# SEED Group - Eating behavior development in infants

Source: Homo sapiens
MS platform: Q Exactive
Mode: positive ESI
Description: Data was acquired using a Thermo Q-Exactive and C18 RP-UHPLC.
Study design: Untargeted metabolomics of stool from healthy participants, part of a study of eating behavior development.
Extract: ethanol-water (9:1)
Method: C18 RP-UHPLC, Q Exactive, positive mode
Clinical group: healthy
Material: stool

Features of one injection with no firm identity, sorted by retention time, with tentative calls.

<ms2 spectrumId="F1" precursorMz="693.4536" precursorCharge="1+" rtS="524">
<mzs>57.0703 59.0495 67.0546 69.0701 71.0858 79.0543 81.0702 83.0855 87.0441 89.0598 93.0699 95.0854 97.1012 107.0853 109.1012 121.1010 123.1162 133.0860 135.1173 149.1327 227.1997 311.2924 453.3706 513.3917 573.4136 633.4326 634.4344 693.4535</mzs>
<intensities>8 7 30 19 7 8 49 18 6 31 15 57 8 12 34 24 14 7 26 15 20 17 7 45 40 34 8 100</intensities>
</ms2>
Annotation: C37H66NaO10+; most likely C37H66O10 as [M+Na]+. No structure assigned. (p = 0.77).
Peak formulas, by exact mass: 57.0703 C4H9+; 59.0495 C3H7O+; 67.0546 C5H7+; 69.0701 C5H9+; 71.0858 C5H11+; 79.0543 C6H7+; 81.0702 C6H9+; 83.0855 C6H11+; 87.0441 C4H7O2+; 93.0699 C7H9+; 95.0854 C7H11+; 97.1012 C7H13+; 107.0853 C8H11+; 109.1012 C8H13+; 121.1010 C9H13+; 123.1162 C9H15+; 135.1173 C10H15+; 149.1327 C11H17+; 227.1997 C14H27O2+; 453.3706 C29H50NaO2+; 513.3917 C31H54NaO4+; 633.4326 C35H62NaO8+ (loss of C2H4O2); 693.4535 C37H66NaO10+ (precursor)

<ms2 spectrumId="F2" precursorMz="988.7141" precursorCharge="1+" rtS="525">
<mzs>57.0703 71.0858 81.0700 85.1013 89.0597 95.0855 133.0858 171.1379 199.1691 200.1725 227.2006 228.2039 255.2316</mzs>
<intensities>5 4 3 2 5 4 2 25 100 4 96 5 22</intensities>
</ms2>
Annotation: C50H102NO17+; most likely C50H98O17 as [M+NH4]+. No structure assigned. (p = 0.75).
Peak formulas, by exact mass: 57.0703 C4H9+; 89.0597 C4H9O2+; 95.0855 C7H11+; 171.1379 C10H19O2+; 199.1691 C12H23O2+; 227.2006 C14H27O2+; 255.2316 C16H31O2+
Ranked candidates for C50H98O17 [M+NH4]+: CCCCCCCCCCCC(=O)OCCOCCOCCOCCOCCOCCOCCOCCOCCOCCOCCOCCOCCOCCOC(=O)CCCCCCCCC (in silico): 16%; other: 84%

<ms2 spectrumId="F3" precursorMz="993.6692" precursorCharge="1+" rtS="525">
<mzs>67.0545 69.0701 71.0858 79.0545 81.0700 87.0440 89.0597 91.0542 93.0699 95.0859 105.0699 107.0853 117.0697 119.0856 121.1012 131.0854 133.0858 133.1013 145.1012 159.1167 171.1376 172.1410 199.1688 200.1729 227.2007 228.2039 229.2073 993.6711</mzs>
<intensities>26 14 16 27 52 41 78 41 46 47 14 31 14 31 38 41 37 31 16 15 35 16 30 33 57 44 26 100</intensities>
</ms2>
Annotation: C50H98NaO17+; most likely C50H98O17 as [M+Na]+. No structure assigned. This ion alone may not settle the call. (p = 0.70).
Peak formulas, by exact mass: 67.0545 C5H7+; 69.0701 C5H9+; 71.0858 C5H11+; 79.0545 C6H7+; 81.0700 C6H9+; 87.0440 C4H7O2+; 89.0597 C4H9O2+; 91.0542 C7H7+; 93.0699 C7H9+; 95.0859 C7H11+; 105.0699 C8H9+; 107.0853 C8H11+; 117.0697 C9H9+; 119.0856 C9H11+; 121.1012 C9H13+; 131.0854 C10H11+; 145.1012 C11H13+; 159.1167 C12H15+; 171.1376 C10H19O2+; 199.1688 C12H23O2+; 227.2007 C14H27O2+; 993.6711 C50H98NaO17+ (precursor)

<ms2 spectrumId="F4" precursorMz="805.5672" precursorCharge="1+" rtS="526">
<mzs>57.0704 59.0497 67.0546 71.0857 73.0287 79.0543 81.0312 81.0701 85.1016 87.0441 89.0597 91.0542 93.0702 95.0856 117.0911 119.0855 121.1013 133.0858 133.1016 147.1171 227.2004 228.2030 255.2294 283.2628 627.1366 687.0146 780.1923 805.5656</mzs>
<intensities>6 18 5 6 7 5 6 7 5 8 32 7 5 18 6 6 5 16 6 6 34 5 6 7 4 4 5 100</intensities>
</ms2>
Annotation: By mass alone: 147.1171 C11H15+, 121.1013 C9H13+, 119.0855 C9H11+, 117.0911 C6H13O2+, 95.0856 C7H11+, 93.0702 C7H9+, 91.0542 C7H7+, 89.0597 C4H9O2+, 87.0441 C4H7O2+, 85.1016 C6H13+, 81.0701 C6H9+, 79.0543 C6H7+, 73.0287 C3H5O2+, 71.0857 C5H11+, 67.0546 C5H7+, 59.0497 C3H7O+, 57.0704 C4H9+. Possible markers: 91.0542 (benzyl or tropylium), 89.0597 (polyethylene glycol unit).

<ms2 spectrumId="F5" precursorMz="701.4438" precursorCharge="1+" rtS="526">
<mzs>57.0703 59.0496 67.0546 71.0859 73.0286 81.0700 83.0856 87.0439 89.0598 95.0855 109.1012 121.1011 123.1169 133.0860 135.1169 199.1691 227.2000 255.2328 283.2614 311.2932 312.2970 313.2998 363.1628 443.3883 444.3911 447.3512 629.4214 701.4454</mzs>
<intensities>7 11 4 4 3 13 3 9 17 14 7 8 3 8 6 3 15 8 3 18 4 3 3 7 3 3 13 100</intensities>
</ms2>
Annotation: By mass alone: 135.1169 C10H15+, 123.1169 C9H15+, 121.1011 C9H13+, 109.1012 C8H13+, 95.0855 C7H11+, 89.0598 C4H9O2+, 87.0439 C4H7O2+, 83.0856 C6H11+, 81.0700 C6H9+, 73.0286 C3H5O2+, 71.0859 C5H11+, 67.0546 C5H7+, 59.0496 C3H7O+, 57.0703 C4H9+. Possible markers: 89.0598 (polyethylene glycol unit).

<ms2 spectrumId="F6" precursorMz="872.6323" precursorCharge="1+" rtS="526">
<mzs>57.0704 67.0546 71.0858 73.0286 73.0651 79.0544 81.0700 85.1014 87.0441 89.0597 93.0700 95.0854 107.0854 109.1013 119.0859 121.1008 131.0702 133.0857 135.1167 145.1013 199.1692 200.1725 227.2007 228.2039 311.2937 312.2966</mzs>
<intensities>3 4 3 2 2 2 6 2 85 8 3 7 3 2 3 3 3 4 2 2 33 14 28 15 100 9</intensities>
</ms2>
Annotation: Ion formula probably C44H90NO15+. (p = 0.56).
Peak formulas, by exact mass: 81.0700 C6H9+; 87.0441 C4H7O2+; 89.0597 C4H9O2+; 95.0854 C7H11+; 199.1692 C12H23O2+; 227.2007 C14H27O2+; 311.2937 C20H39O2+
Ranked candidates for C44H86O15 [M+NH4]+: CCCCCCCCCCCCCCCCCC(=O)OCCOCCOCCOCCOCCOCCOCCOCCOCCOCCOCCOCCOC(C)=O: 43%; other: 57%

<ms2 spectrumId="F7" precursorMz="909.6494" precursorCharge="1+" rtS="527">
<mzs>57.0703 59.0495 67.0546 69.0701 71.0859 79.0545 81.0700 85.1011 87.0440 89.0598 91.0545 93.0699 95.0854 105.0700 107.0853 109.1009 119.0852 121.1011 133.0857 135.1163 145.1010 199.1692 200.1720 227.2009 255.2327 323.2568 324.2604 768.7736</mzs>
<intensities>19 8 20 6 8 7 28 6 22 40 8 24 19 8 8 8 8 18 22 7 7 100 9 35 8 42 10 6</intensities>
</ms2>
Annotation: C46H94NaO15+; most likely C46H94O15 as [M+Na]+. No structure assigned. Class: Organooxygen compounds. This ion alone may not settle the call. (p = 0.83).
Peak formulas, by exact mass: 57.0703 C4H9+; 59.0495 C3H7O+; 67.0546 C5H7+; 69.0701 C5H9+; 71.0859 C5H11+; 79.0545 C6H7+; 81.0700 C6H9+; 85.1011 C6H13+; 87.0440 C4H7O2+; 89.0598 C4H9O2+; 91.0545 C7H7+; 93.0699 C7H9+; 95.0854 C7H11+; 105.0700 C8H9+; 107.0853 C8H11+; 109.1009 C8H13+; 119.0852 C9H11+; 121.1011 C9H13+; 135.1163 C10H15+; 145.1010 C11H13+; 199.1692 C12H23O2+; 227.2009 C14H27O2+; 255.2327 C16H31O2+

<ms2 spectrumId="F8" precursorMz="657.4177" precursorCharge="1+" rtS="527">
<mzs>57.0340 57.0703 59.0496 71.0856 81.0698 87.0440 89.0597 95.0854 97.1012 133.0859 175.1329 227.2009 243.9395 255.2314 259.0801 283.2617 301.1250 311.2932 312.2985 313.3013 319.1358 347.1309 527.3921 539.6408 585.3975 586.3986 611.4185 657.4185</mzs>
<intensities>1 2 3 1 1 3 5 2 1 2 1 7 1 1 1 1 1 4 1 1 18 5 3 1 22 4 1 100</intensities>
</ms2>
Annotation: By mass alone: 95.0854 C7H11+, 89.0597 C4H9O2+, 87.0440 C4H7O2+, 59.0496 C3H7O+, 57.0703 C4H9+. Possible markers: 89.0597 (polyethylene glycol unit).

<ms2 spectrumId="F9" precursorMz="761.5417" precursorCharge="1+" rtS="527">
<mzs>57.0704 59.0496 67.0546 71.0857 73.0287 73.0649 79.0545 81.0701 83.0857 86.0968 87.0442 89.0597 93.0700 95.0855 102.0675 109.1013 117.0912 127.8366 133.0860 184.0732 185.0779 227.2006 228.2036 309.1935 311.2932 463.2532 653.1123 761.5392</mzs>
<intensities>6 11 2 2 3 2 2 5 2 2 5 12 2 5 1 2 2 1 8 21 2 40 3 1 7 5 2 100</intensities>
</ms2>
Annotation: By mass alone: 117.0912 C6H13O2+, 95.0855 C7H11+, 93.0700 C7H9+, 89.0597 C4H9O2+, 87.0442 C4H7O2+, 86.0968 C5H12N+, 81.0701 C6H9+, 73.0649 C4H9O+, 73.0287 C3H5O2+, 59.0496 C3H7O+, 57.0704 C4H9+. Possible markers: 89.0597 (polyethylene glycol unit).

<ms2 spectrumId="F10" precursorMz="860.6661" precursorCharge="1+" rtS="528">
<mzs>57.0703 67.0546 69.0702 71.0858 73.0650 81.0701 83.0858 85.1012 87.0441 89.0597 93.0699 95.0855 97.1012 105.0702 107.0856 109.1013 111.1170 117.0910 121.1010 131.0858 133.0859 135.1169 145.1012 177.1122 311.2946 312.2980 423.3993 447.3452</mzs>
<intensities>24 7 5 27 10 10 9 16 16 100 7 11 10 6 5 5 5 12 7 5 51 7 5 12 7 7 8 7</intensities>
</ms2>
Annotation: Ion formula probably C44H94NO14+. (p = 0.67).
Peak formulas, by exact mass: 57.0703 C4H9+; 67.0546 C5H7+; 69.0702 C5H9+; 71.0858 C5H11+; 73.0650 C4H9O+; 81.0701 C6H9+; 83.0858 C6H11+; 85.1012 C6H13+; 87.0441 C4H7O2+; 89.0597 C4H9O2+; 93.0699 C7H9+; 95.0855 C7H11+; 97.1012 C7H13+; 105.0702 C8H9+; 107.0856 C8H11+; 109.1013 C8H13+; 111.1170 C8H15+; 117.0910 C6H13O2+; 121.1010 C9H13+; 131.0858 C10H11+; 135.1169 C10H15+; 145.1012 C11H13+; 177.1122 C8H17O4+; 311.2946 C20H39O2+; 423.3993 C31H51+
Ranked candidates for C44H90O14 [M+NH4]+: CCCCCCCCCCCCCCCCCCOCCOCCOCCOCCOCCOCCOCCOCCOCCOCCOCCOCCOCCO: 29%; other: 71%

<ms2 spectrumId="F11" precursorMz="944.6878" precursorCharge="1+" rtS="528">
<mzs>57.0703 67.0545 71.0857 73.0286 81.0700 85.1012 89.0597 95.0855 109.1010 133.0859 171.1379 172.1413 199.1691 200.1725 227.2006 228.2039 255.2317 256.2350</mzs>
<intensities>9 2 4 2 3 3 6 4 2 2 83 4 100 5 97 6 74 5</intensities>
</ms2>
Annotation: C48H98NO16+; most likely C48H94O16 as [M+NH4]+. No structure assigned. Class: Glycerolipids. (p = 0.88).
Peak formulas, by exact mass: 57.0703 C4H9+; 89.0597 C4H9O2+; 95.0855 C7H11+; 171.1379 C10H19O2+; 199.1691 C12H23O2+; 227.2006 C14H27O2+; 255.2317 C16H31O2+
Ranked candidates for C48H94O16 [M+NH4]+: CCCCCCCCCCCCCC(=O)OCCOCCOCCOCCOCCOCCOCCOCCOCCOCCOCCOCCOCCOC(=O)CCCCCCC (in silico): 11%; CCCCCCCCCCCC(=O)OCCOCCOCCOCCOCCOCCOCCOCCOCCOCCOCCOCCOCCOC(=O)CCCCCCCCC (in silico): 10%; other: 79%

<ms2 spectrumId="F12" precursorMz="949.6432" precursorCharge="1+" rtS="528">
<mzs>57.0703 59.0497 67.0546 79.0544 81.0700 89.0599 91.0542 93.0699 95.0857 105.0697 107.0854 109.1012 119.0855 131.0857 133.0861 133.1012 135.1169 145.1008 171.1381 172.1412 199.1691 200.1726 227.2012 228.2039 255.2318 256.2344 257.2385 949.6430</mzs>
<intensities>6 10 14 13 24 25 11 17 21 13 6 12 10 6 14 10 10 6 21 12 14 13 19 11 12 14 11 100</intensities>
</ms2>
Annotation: C48H94NaO16+; most likely C48H94O16 as [M+Na]+. No structure assigned. This ion alone may not settle the call. (p = 0.82).
Peak formulas, by exact mass: 57.0703 C4H9+; 59.0497 C3H7O+; 67.0546 C5H7+; 79.0544 C6H7+; 81.0700 C6H9+; 89.0599 C4H9O2+; 91.0542 C7H7+; 93.0699 C7H9+; 95.0857 C7H11+; 105.0697 C8H9+; 107.0854 C8H11+; 109.1012 C8H13+; 119.0855 C9H11+; 131.0857 C10H11+; 135.1169 C10H15+; 145.1008 C11H13+; 171.1381 C10H19O2+; 199.1691 C12H23O2+; 227.2012 C14H27O2+; 255.2318 C16H31O2+; 949.6430 C48H94NaO16+ (precursor)

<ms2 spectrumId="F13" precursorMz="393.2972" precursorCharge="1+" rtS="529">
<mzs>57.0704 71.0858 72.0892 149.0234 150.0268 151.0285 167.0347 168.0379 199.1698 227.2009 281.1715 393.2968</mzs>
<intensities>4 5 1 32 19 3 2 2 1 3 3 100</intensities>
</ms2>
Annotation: Composition C22H42NaO4+; not identified further.

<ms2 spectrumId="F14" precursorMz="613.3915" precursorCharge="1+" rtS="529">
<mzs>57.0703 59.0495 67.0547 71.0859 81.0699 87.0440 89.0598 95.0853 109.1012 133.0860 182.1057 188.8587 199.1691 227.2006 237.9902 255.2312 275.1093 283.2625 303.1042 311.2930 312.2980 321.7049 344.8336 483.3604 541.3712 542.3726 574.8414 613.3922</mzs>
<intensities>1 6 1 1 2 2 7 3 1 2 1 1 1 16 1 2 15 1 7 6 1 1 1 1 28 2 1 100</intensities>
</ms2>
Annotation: C31H58NaO10+; most likely C31H58O10 as [M+Na]+. No structure assigned. (p = 0.73).
Peak formulas, by exact mass: 57.0703 C4H9+; 59.0495 C3H7O+; 67.0547 C5H7+; 71.0859 C5H11+; 81.0699 C6H9+; 87.0440 C4H7O2+; 89.0598 C4H9O2+; 95.0853 C7H11+; 109.1012 C8H13+; 199.1691 C12H23O2+; 227.2006 C14H27O2+; 255.2312 C16H31O2+; 275.1093 C10H20NaO7+; 283.2625 C18H35O2+; 303.1042 C11H20NaO8+; 541.3712 C28H54NaO8+ (loss of C3H4O2); 613.3922 C31H58NaO10+ (precursor)

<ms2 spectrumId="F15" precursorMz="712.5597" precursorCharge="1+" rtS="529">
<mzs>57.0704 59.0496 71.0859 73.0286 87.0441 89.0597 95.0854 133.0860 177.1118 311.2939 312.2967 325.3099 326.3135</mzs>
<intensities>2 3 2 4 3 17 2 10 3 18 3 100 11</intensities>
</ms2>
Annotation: Ion formula probably C37H78NO11+. (p = 0.69).
Peak formulas, by exact mass: 73.0286 C3H5O2+; 311.2939 C20H39O2+; 325.3099 C21H41O2+
Ranked candidates for C37H74O11 [M+NH4]+: CCCCCCCCCCCCCCCCCCC(=O)OCCOCCOCCOCCOCCOCCOCCOCCOCCO: 44%; other: 56%

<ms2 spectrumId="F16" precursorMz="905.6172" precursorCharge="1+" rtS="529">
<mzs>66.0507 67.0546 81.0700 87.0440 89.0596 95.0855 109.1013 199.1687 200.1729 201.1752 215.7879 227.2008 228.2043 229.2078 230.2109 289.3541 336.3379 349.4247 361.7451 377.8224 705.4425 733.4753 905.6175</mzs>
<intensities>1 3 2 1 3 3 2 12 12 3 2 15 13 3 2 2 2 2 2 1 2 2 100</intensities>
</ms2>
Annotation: Tentatively CCCCCCCCCCCC(=O)OCCOCCOCCOCCOCCOCCOCCOCCOCCOCCOCCOCCOC(=O)CCCCCCCCC or a related isomer (C46H90O15, [M+Na]+).

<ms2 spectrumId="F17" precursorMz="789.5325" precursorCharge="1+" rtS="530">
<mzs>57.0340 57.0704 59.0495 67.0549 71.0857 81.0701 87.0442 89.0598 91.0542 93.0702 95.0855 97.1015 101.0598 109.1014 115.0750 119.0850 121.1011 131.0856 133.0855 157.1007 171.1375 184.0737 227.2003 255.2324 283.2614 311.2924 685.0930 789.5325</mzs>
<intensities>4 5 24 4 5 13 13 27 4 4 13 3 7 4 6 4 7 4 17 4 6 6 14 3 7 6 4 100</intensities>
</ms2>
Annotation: By mass alone: 171.1375 C10H19O2+, 157.1007 C12H13+, 131.0856 C10H11+, 121.1011 C9H13+, 119.0850 C9H11+, 115.0750 C6H11O2+, 109.1014 C8H13+, 101.0598 C5H9O2+, 97.1015 C7H13+, 95.0855 C7H11+, 93.0702 C7H9+, 91.0542 C7H7+, 89.0598 C4H9O2+, 87.0442 C4H7O2+, 81.0701 C6H9+, 71.0857 C5H11+, 59.0495 C3H7O+, 57.0340 C3H5O+. Possible markers: 89.0598 (polyethylene glycol unit).

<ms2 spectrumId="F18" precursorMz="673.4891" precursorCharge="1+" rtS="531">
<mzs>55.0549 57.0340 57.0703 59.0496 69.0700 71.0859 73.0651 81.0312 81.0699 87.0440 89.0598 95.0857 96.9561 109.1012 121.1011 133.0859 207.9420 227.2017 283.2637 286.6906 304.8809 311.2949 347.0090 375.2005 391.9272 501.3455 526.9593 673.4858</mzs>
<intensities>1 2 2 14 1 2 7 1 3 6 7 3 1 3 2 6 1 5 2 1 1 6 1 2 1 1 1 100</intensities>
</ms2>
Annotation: By mass alone: 121.1011 C9H13+, 109.1012 C8H13+, 95.0857 C7H11+, 89.0598 C4H9O2+, 87.0440 C4H7O2+, 81.0699 C6H9+, 73.0651 C4H9O+, 71.0859 C5H11+, 69.0700 C5H9+, 59.0496 C3H7O+, 57.0703 C4H9+, 57.0340 C3H5O+. Possible markers: 89.0598 (polyethylene glycol unit). Ranked ion formulas (unconfirmed): C37H69O10+ (81% of fragment height).

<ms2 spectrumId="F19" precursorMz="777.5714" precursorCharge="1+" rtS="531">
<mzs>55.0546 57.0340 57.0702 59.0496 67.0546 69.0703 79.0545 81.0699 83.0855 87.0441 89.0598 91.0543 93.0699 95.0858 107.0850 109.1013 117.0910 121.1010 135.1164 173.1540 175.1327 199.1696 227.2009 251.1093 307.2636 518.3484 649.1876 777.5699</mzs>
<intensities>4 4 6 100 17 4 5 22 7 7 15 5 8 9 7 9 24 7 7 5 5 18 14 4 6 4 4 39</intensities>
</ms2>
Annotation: Ion formula probably C40H82NaO12+. This ion alone may not settle the call. (p = 0.70).
Peak formulas, by exact mass: 55.0546 C4H7+; 57.0340 C3H5O+; 57.0702 C4H9+; 59.0496 C3H7O+; 67.0546 C5H7+; 69.0703 C5H9+; 79.0545 C6H7+; 81.0699 C6H9+; 83.0855 C6H11+; 87.0441 C4H7O2+; 89.0598 C4H9O2+; 91.0543 C7H7+; 93.0699 C7H9+; 95.0858 C7H11+; 107.0850 C8H11+; 109.1013 C8H13+; 117.0910 C6H13O2+; 121.1010 C9H13+; 135.1164 C10H15+; 173.1540 C10H21O2+; 175.1327 C9H19O3+; 199.1696 C12H23O2+; 227.2009 C14H27O2+; 307.2636 C20H35O2+; 777.5699 C40H82NaO12+ (precursor)
